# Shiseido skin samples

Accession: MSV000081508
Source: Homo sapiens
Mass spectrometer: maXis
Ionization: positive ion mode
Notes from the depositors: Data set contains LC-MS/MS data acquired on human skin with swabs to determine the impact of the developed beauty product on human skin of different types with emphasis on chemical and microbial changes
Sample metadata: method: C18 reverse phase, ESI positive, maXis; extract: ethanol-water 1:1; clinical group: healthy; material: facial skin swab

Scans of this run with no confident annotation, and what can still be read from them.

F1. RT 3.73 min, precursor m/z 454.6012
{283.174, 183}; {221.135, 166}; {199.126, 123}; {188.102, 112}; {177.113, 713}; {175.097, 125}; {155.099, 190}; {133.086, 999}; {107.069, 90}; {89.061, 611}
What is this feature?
No confident formula. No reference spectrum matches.

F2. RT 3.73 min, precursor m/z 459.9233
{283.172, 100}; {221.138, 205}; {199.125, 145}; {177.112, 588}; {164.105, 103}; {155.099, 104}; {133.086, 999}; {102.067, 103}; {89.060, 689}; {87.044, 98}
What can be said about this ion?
No confident formula. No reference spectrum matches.

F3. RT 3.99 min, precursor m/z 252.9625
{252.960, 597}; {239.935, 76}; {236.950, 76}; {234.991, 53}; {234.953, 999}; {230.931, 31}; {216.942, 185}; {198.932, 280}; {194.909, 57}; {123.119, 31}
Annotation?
Reads as inorganic or metal-containing ion. Estimated probability 0.80.

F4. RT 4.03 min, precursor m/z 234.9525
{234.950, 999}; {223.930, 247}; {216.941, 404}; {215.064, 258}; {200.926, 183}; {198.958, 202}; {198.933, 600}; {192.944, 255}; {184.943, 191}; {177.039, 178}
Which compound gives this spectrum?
Reads as inorganic or metal-containing ion. A better scan would help confirm this. Estimated probability 0.77.

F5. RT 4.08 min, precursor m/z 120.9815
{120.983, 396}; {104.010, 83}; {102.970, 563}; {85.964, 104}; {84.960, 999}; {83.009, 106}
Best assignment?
Reads as inorganic or metal-containing ion. A better scan would help confirm this. Estimated probability 0.73.

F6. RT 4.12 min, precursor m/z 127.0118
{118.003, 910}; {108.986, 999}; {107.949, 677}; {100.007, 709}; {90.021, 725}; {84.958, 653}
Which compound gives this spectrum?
Reads as inorganic or metal-containing ion. A better scan would help confirm this. Estimated probability 0.65.

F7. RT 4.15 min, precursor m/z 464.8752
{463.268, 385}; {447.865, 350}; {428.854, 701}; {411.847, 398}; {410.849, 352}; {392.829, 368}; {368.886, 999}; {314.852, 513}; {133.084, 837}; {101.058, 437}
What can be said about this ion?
Losses from the precursor: 2 H2O to 428.854. No confident formula. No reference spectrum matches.

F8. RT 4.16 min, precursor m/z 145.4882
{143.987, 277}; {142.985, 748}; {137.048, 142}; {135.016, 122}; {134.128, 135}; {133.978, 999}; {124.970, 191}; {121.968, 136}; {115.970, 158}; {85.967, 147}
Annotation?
Reads as inorganic or metal-containing ion. Estimated probability 0.80.
